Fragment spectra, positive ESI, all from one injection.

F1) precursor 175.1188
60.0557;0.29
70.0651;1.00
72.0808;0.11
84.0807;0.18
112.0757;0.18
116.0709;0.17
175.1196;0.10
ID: Likely Arginine, NC(N)=NCCCC(N)C(=O)O (C6H14N4O2, [M+H]+). RT 14.8 min. CE 50.
Fragment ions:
  70.0651: C4H8N+
  72.0808: C4H10N+
  84.0807: C5H10N+
  116.0709: C5H10NO2+
  175.1196: precursor
Chance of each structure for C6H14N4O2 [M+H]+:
  Arginine, NC(N)=NCCCC(N)C(=O)O, p=0.79
  none of these, p=0.21

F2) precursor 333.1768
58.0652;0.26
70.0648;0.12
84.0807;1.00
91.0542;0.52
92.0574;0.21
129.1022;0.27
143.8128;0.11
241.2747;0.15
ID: Likely formula C13H24N4O6 ([M+H]+, ion C13H25N4O6+). The spectrum may be mixed. RT 14.8 min. CE 50.
Fragment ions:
  58.0652: C3H8N+
  70.0648: C4H8N+
  84.0807: C5H10N+
  91.0542: C7H7+
  129.1022: C6H13N2O+

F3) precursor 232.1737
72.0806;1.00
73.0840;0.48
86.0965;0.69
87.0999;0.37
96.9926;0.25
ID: [M+H]+ of C11H22N2O3; a weak lead is ValylIsoleucine, CCC(C)C(NC(=O)C(N)C(C)C)C(=O)O or something close to it. Class: Carboxylic acids and derivatives. What was isolated is the M+1 isotope of that ion. RT 14.8 min. CE 50.

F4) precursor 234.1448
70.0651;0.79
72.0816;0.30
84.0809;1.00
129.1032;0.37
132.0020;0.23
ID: [M+H]+ of C9H19N3O4; a weak lead is Lysyl-serine, NCCCCC(N)C(=O)NC(CO)C(=O)O or something close to it. RT 14.8 min. CE 50.
Fragment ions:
  70.0651: C4H8N+
  72.0816: C4H10N+
  84.0809: C5H10N+

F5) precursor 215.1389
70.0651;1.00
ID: Likely H-Pro-Val-OH, CC(C)C(NC(=O)C1CCCN1)C(=O)O or a close isomer (C10H18N2O3, [M+H]+). Class: Carboxylic acids and derivatives. RT 14.8 min. CE 50.
Fragment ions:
  70.0651: C4H8N+
Chance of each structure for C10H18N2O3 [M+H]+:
  H-Pro-Val-OH, CC(C)C(NC(=O)C1CCCN1)C(=O)O, p=0.78
  none of these, p=0.22

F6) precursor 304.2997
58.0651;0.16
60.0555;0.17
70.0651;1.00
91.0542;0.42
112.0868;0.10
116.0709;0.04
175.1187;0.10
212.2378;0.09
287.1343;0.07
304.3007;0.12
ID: [M]+ of C21H38N; a weak lead is Benzododecinium, CCCCCCCCCCCC[N+](C)(C)Cc1ccccc1 or something close to it. The spectrum may be mixed. RT 14.8 min. CE 50.
Fragment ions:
  58.0651: C3H8N+
  70.0651: C4H8N+
  91.0542: C7H7+
  212.2378: C14H30N+
  304.3007: precursor
Chance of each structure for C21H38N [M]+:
  Benzododecinium, CCCCCCCCCCCC[N+](C)(C)Cc1ccccc1, p=0.66
  none of these, p=0.34

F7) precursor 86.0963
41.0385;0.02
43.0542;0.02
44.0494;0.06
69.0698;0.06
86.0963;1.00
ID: Likely formula C5H11N ([M+H]+, ion C5H12N+). RT 14.8 min. CE 50.
Fragment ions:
  41.0385: C3H5+
  43.0542: C3H7+
  44.0494: C2H6N+
  69.0698: C5H9+
  86.0963: precursor
Chance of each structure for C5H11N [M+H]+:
  pentan-2-imine, CCCC(C)=N, p=0.14
  2-methylbutan-1-imine, CCC(C)C=N, p=0.03
  none of these, p=0.83

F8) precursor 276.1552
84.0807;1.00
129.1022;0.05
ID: [M+H]+ of C11H21N3O5; a weak lead is lysylglutamic acid, NCCCCC(N)C(=O)NC(CCC(=O)O)C(=O)O or something close to it. RT 14.8 min. CE 50.
Fragment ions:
  84.0807: C5H10N+
  129.1022: C6H13N2O+
Chance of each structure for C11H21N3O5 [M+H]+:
  lysylglutamic acid, NCCCCC(N)C(=O)NC(CCC(=O)O)C(=O)O, p=0.54
  gamma-Glutamyllysine, NCCCCC(NC(=O)CCC(N)C(=O)O)C(=O)O, p=0.03
  none of these, p=0.43

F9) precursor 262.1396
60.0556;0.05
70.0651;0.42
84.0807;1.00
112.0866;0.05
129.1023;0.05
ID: [M+H]+ of C10H19N3O5; a weak lead is Alpha-Aspartyl-lysine, NCCCCC(NC(=O)C(N)CC(=O)O)C(=O)O or something close to it. RT 14.8 min. CE 50.
Fragment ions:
  70.0651: C4H8N+
  84.0807: C5H10N+
  112.0866: C5H10N3+
  129.1023: C6H13N2O+

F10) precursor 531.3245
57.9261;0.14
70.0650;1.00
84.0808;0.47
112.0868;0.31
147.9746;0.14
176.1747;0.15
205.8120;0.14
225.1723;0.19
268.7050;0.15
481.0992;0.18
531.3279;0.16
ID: By mass alone: 112.0868 C5H10N3+, 84.0808 C5H10N+, 70.0650 C4H8N+. RT 14.8 min. CE 50.

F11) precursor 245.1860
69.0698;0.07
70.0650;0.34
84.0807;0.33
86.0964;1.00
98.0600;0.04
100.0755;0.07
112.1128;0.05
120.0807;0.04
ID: [M+H]+ of C12H24N2O3; a weak lead is H-Leu-Ile-OH, CCC(C)C(NC(=O)C(N)CC(C)C)C(=O)O or something close to it. Class: Carboxylic acids and derivatives. RT 14.8 min. CE 50.
Fragment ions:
  69.0698: C5H9+
  70.0650: C4H8N+
  84.0807: C5H10N+
  86.0964: C5H12N+
  98.0600: C5H8NO+
  100.0755: C5H10NO+
  112.1128: C7H14N+
  120.0807: C8H10N+

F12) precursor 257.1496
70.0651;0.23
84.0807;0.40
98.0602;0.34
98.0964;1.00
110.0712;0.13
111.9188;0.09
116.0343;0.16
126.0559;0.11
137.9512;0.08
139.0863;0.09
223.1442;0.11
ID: Likely formula C12H20N2O4 ([M+H]+, ion C12H21N2O4+). The spectrum may be mixed. RT 14.8 min. CE 50.
Fragment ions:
  70.0651: C4H8N+
  84.0807: C5H10N+
  98.0602: C5H8NO+
  98.0964: C6H12N+
  116.0343: C4H6NO3+
  139.0863: C7H11N2O+
Chance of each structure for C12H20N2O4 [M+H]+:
  CCC(C)C(NC(=O)CN1CCCC1=O)C(=O)O, p=0.10
  CC(C)CC(NC(=O)C1CCCN1C=O)C(=O)O (in silico), p=0.06
  CCC(C)C(NC(=O)C1CCCN1C=O)C(=O)O (in silico), p=0.05
  CC(C)CC(NC(=O)CN1CCCC1=O)C(=O)O, p=0.03
  none of these, p=0.76

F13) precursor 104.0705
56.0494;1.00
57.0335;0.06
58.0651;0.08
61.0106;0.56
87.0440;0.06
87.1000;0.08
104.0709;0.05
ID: Likely formula C4H9NO2 ([M+H]+, ion C4H10NO2+). RT 14.8 min. CE 50.
Fragment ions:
  56.0494: C3H6N+
  57.0335: C3H5O+
  58.0651: C3H8N+
  87.0440: C4H7O2+
  104.0709: precursor
Chance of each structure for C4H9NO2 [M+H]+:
  (3-aminooxetan-3-yl)methanol, NC1(CO)COC1, p=0.11
  none of these, p=0.89

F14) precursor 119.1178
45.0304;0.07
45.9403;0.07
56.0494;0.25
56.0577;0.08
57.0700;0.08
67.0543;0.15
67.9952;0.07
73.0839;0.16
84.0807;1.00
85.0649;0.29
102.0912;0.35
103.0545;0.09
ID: Likely formula C5H14N2O ([M+H]+, ion C5H15N2O+). RT 14.8 min. CE 50.
Fragment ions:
  56.0494: C3H6N+
  57.0700: C4H9+
  84.0807: C5H10N+
  102.0912: C5H12NO+
Chance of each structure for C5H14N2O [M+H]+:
  3-Hydroxycadaverine, NCCC(O)CCN, p=0.10
  1,4-diaminopentan-3-ol, CC(N)C(O)CCN, p=0.04
  none of these, p=0.86

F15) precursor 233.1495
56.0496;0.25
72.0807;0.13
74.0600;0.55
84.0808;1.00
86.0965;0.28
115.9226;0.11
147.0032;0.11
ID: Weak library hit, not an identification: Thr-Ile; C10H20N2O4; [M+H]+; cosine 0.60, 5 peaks. By mass alone: 86.0965 C5H12N+, 84.0808 C5H10N+, 74.0600 C3H8NO+, 72.0807 C4H10N+, 56.0496 C3H6N+. RT 14.8 min. CE 50.

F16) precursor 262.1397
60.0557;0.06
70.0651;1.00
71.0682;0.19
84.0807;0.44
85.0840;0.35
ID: [M+H]+ of C10H19N3O5; a weak lead is Alpha-Aspartyl-lysine, NCCCCC(NC(=O)C(N)CC(=O)O)C(=O)O or something close to it. Class: Carboxylic acids and derivatives. A better scan would help confirm this. RT 14.8 min. CE 50.
Fragment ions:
  70.0651: C4H8N+
  84.0807: C5H10N+

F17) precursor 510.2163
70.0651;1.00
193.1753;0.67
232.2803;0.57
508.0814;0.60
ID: Composition C18H36N7O6S2+; not identified further. A better scan would help confirm this. RT 14.8 min. CE 50.

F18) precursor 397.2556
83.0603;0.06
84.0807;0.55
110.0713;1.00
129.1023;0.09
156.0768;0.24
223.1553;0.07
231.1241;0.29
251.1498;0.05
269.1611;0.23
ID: [M+H]+ of C18H32N6O4; a weak lead is CC(C)CC(NC(=O)C(Cc1cnc[nH]1)NC(=O)C(N)CCCCN)C(=O)O or something close to it. RT 14.8 min. CE 50.
Fragment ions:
  83.0603: C4H7N2+
  84.0807: C5H10N+
  110.0713: C5H8N3+
  129.1023: C6H13N2O+
  156.0768: C6H10N3O2+
  223.1553: C11H19N4O+
  251.1498: C12H19N4O2+
  269.1611: C12H21N4O3+

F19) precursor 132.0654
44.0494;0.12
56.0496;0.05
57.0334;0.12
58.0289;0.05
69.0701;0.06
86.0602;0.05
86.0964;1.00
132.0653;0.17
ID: Composition C5H10NO3+; not identified further. Some main peaks are unassigned, so the spectrum may be mixed. The spectrum may be mixed. RT 14.8 min. CE 50.

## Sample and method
Organism: Escherichia coli
Acquired on: Thermo Orbitrap Exploris 240
This injection: strain: clinical isolate; dose: 4x MIC; time: 4 h; material: culture supernatant
Dataset: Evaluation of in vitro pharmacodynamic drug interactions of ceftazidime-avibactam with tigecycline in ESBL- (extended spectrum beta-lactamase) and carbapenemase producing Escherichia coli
